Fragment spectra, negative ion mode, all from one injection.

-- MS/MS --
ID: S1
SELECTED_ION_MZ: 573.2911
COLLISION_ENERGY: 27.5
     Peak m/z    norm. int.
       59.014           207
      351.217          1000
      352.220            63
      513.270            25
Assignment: Likely formula C26H42O10 ([M+CH3COO]-, ion C28H45O12-).

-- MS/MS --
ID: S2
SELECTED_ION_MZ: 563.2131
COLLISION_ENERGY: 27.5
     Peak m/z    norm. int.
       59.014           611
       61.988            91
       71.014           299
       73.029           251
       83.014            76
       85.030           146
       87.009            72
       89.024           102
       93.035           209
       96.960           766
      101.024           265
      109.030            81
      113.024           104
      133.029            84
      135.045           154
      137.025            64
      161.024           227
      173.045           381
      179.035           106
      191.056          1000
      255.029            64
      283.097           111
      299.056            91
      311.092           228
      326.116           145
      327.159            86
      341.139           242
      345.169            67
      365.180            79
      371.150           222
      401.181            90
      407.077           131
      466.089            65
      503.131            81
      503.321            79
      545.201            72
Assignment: Tentative composition C28H35O12-.
Assigned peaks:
m/z 371.150 C21H23O6- loss of C7H12O6
m/z 341.139 C20H21O5-
m/z 326.116 C19H18O5-•
m/z 311.092 C18H15O5-
m/z 299.056 C16H11O6-
m/z 283.097 C17H15O4-
m/z 191.056 C7H11O6-
m/z 179.035 C9H7O4-
m/z 173.045 C7H9O5-
m/z 161.024 C9H5O3-
m/z 137.025 C7H5O3-
m/z 135.045 C8H7O2-
m/z 133.029 C8H5O2-
m/z 113.024 C5H5O3-
m/z 109.030 C6H5O2-
m/z 101.024 C4H5O3-
m/z 93.035 C6H5O-
m/z 89.024 C3H5O3-
m/z 87.009 C3H3O3-
m/z 85.030 C4H5O2-
m/z 83.014 C4H3O2-
m/z 73.029 C3H5O2-
m/z 71.014 C3H3O2-
m/z 59.014 C2H3O2-

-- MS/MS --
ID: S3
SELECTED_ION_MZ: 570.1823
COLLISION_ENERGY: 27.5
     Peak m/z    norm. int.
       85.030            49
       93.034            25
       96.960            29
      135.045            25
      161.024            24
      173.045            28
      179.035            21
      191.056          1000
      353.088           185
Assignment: Unassigned.

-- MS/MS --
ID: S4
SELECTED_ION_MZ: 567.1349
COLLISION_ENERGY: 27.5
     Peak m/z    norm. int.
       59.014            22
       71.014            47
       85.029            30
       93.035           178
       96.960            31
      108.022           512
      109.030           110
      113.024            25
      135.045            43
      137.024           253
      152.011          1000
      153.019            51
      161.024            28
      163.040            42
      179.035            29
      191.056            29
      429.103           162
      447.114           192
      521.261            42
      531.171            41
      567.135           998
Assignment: [M-H]- of C25H28O15; a weak lead is O=C(OCC1(O)COC(OC2C(Oc3ccc(O)c(C(=O)O)c3)OC(CO)C(O)C2O)C1O)c1ccc(O)cc1 or something close to it.
Assigned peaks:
m/z 567.135 precursor
m/z 163.040 C9H7O3-
m/z 153.019 C7H5O4-
m/z 152.011 C7H4O4-•
m/z 137.024 C7H5O3-
m/z 135.045 C8H7O2-
m/z 109.030 C6H5O2-
m/z 108.022 C6H4O2-•
m/z 93.035 C6H5O-
m/z 71.014 C3H3O2-
Candidates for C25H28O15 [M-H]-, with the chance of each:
O=C(OCC1(O)COC(OC2C(Oc3ccc(O)c(C(=O)O)c3)OC(CO)C(O)C2O)C1O)c1ccc(O)cc1: 0.53
not listed: 0.47

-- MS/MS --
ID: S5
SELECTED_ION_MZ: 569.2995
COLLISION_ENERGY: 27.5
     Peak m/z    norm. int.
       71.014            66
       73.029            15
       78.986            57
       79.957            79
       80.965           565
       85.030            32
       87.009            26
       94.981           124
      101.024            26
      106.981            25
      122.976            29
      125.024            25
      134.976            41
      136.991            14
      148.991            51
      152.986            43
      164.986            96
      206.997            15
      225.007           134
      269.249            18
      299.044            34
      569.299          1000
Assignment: Tentatively the lipid SQMG 17:0 (C26H50O11S, [M-H]-).
Assigned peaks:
m/z 569.299 precursor
m/z 299.044 C9H15O9S-
m/z 225.007 C6H9O7S-
m/z 164.986 C4H5O5S-
m/z 152.986 C3H5O5S-
m/z 148.991 C4H5O4S-
m/z 134.976 C3H3O4S-
m/z 125.024 C6H5O3-
m/z 122.976 C2H3O4S-
m/z 106.981 C2H3O3S-
m/z 101.024 C4H5O3-
m/z 94.981 CH3O3S-
m/z 87.009 C3H3O3-
m/z 85.030 C4H5O2-
m/z 80.965 HO3S-
m/z 78.986 CH3O2S-
m/z 71.014 C3H3O2-

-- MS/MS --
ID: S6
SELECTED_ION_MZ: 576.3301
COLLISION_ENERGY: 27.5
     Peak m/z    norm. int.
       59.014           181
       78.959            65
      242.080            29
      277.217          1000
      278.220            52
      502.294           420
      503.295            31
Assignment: Tentative composition C28H51NO9P-.

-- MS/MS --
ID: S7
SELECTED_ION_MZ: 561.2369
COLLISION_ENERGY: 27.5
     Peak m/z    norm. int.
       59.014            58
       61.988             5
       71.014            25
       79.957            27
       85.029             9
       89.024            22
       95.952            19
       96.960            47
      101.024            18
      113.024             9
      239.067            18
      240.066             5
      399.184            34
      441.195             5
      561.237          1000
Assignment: Tentative composition C26H41O11S-.
Assigned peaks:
m/z 561.237 precursor
m/z 441.195 C22H33O7S- loss of C4H8O4
m/z 399.184 C20H31O6S- loss of C6H10O5
m/z 113.024 C5H5O3-
m/z 101.024 C4H5O3-
m/z 96.960 HO4S-
m/z 89.024 C3H5O3-
m/z 85.029 C4H5O2-
m/z 71.014 C3H3O2-
m/z 59.014 C2H3O2-

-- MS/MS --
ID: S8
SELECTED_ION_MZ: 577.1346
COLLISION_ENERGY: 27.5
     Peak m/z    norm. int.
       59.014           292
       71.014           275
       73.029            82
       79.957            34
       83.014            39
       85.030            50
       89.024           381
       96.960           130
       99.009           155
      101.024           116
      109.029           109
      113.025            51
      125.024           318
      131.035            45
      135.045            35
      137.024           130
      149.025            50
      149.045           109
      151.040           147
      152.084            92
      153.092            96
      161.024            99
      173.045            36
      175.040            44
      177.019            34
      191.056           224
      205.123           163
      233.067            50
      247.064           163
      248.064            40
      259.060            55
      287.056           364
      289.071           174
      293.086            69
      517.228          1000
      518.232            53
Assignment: Small ions: 125.024 C6H5O3-, 113.025 C5H5O3-, 109.029 C6H5O2-, 101.024 C4H5O3-, 99.009 C4H3O3-, 89.024 C3H5O3-, 73.029 C3H5O2-, 71.014 C3H3O2-, 59.014 C2H3O2-. Commonly read as 89.024 (lactate), though other structures fit.

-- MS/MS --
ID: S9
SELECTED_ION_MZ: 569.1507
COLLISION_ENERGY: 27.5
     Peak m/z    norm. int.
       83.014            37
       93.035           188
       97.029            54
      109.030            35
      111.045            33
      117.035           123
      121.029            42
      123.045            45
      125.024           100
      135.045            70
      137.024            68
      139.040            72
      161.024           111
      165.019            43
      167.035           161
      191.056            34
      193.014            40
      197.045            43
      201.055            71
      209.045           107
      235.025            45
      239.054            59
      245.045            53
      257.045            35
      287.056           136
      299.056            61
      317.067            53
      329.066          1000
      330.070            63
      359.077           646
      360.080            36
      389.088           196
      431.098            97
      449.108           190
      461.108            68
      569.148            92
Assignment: [M-H]- of C25H30O15; a weak lead is O=C(c1ccc(O)cc1)c1c(O)c(C2OC(CO)C(O)C(O)C2O)c(O)c(C2OC(CO)C(O)C(O)C2O)c1O or something close to it.
Assigned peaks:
m/z 569.148 precursor
m/z 431.098 C21H19O10- loss of C4H10O5
m/z 389.088 C19H17O9- loss of C6H12O6
m/z 359.077 C18H15O8-
m/z 329.066 C17H13O7-
m/z 317.067 C16H13O7-
m/z 299.056 C16H11O6-
m/z 287.056 C15H11O6-
m/z 245.045 C13H9O5-
m/z 235.025 C11H7O6-
m/z 209.045 C10H9O5-
m/z 201.055 C12H9O3-
m/z 197.045 C9H9O5-
m/z 193.014 C9H5O5-
m/z 167.035 C8H7O4-
m/z 165.019 C8H5O4-
m/z 161.024 C9H5O3-
m/z 139.040 C7H7O3-
m/z 137.024 C7H5O3-
m/z 135.045 C8H7O2-
m/z 125.024 C6H5O3-
m/z 123.045 C7H7O2-
m/z 121.029 C7H5O2-
m/z 117.035 C8H5O-
m/z 97.029 C5H5O2-
m/z 93.035 C6H5O-
Candidates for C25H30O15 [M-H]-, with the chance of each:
O=C(c1ccc(O)cc1)c1c(O)c(C2OC(CO)C(O)C(O)C2O)c(O)c(C2OC(CO)C(O)C(O)C2O)c1O: 0.35
Tenuiphenone B, O=C(c1cccc(O)c1)c1c(O)c(C2OC(CO)C(O)C(O)C2O)c(O)c(C2OC(CO)C(O)C(O)C2O)c1O: 0.05
not listed: 0.60

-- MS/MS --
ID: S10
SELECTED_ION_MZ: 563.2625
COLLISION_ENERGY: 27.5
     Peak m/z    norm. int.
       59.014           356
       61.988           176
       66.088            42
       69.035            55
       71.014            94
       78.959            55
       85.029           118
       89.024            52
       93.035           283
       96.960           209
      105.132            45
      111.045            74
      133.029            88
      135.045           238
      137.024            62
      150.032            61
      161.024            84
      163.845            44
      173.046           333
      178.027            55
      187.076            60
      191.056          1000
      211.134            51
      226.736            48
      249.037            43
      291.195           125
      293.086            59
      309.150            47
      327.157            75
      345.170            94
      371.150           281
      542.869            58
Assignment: Small ions: 111.045 C6H7O2-, 93.035 C6H5O-, 89.024 C3H5O3-, 85.029 C4H5O2-, 71.014 C3H3O2-, 69.035 C4H5O-, 59.014 C2H3O2-. Commonly read as 93.035 (phenolate), though other structures fit.

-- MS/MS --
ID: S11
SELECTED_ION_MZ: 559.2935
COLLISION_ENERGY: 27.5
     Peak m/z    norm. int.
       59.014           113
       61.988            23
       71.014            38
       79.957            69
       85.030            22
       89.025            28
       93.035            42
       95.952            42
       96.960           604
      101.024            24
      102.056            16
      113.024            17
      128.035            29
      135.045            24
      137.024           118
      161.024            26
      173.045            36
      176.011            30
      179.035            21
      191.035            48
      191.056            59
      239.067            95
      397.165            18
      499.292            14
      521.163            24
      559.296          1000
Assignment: Small ions: 93.035 C6H5O-, 71.014 C3H3O2-, 59.014 C2H3O2-.

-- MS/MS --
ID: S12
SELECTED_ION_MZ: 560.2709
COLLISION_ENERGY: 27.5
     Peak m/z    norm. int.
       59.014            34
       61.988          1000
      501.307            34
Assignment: Formula candidates: C26H42NO12- (82% of fragment height).

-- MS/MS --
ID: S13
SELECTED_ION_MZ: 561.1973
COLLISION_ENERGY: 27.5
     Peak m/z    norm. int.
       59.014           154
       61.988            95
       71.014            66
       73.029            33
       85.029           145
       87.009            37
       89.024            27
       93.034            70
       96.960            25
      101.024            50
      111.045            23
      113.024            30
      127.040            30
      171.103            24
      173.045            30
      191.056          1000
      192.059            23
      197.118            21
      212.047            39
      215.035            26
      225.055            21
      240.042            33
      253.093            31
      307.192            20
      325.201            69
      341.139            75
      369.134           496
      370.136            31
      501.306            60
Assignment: Tentative composition C28H33O12-.
Assigned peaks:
m/z 191.056 C7H11O6-
m/z 101.024 C4H5O3-
m/z 93.034 C6H5O-
m/z 85.029 C4H5O2-
m/z 71.014 C3H3O2-
m/z 59.014 C2H3O2-

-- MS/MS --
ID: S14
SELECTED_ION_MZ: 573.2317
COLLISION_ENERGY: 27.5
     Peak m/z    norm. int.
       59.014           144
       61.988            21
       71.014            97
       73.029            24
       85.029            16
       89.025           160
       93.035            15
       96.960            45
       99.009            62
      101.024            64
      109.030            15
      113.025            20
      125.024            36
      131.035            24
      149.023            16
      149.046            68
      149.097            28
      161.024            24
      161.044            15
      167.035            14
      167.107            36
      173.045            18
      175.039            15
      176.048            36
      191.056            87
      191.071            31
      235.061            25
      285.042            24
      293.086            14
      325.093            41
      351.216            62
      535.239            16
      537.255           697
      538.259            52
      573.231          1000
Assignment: Likely formula C24H42O13 ([M+Cl]-, ion C24H42ClO13-).
Assigned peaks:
m/z 573.231 precursor
m/z 537.255 C24H41O13- loss of HCl
m/z 191.071 C11H11O3-
m/z 191.056 C7H11O6-
m/z 167.107 C10H15O2-
m/z 149.097 C10H13O-
m/z 149.046 C5H9O5-
m/z 125.024 C6H5O3-
m/z 101.024 C4H5O3-
m/z 99.009 C4H3O3-
m/z 89.025 C3H5O3-
m/z 71.014 C3H3O2-
m/z 59.014 C2H3O2-

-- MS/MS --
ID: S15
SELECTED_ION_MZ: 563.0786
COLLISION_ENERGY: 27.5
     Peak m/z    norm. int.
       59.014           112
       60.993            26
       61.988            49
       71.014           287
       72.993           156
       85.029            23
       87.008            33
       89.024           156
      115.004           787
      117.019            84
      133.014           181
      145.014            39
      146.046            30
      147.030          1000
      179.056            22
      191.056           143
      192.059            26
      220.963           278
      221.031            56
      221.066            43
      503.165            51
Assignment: Small ions: 117.019 C4H5O4-, 115.004 C4H3O4-, 89.024 C3H5O3-, 72.993 C2HO3-, 71.014 C3H3O2-, 59.014 C2H3O2-. Commonly read as 89.024 (lactate), though other structures fit.

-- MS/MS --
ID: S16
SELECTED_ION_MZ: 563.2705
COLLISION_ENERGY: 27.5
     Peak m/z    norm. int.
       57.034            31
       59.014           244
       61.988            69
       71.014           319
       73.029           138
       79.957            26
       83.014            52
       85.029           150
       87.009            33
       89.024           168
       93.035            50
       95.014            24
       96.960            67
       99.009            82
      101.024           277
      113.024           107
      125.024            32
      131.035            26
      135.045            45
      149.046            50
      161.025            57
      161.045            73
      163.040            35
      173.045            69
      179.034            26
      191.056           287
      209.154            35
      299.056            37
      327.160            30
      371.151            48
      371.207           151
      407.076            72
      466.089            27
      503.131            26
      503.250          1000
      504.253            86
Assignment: [M+CH3COO]- of C24H40O11; a weak lead is CC1=C(CCC(C)OC2OC(COC3OCC(O)C(O)C3O)C(O)C(O)C2O)C(C)(C)CC(=O)C1 or something close to it.
Assigned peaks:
m/z 503.250 C24H39O11- loss of C2H4O2
m/z 191.056 C7H11O6-
m/z 173.045 C7H9O5-
m/z 161.045 C6H9O5-
m/z 161.025 C9H5O3-
m/z 149.046 C5H9O5-
m/z 135.045 C8H7O2-
m/z 113.024 C5H5O3-
m/z 101.024 C4H5O3-
m/z 99.009 C4H3O3-
m/z 93.035 C6H5O-
m/z 89.024 C3H5O3-
m/z 85.029 C4H5O2-
m/z 83.014 C4H3O2-
m/z 73.029 C3H5O2-
m/z 71.014 C3H3O2-
m/z 59.014 C2H3O2-
Candidates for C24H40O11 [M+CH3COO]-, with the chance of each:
CC1=C(CCC(C)OC2OC(COC3OCC(O)C(O)C3O)C(O)C(O)C2O)C(C)(C)CC(=O)C1: 0.11
not listed: 0.89

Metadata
Source given for the study: Coffea arabica
MS platform: Q Exactive
Dataset: Reference metabolome of Coffea arabica, several tissues, redundant spectra removed
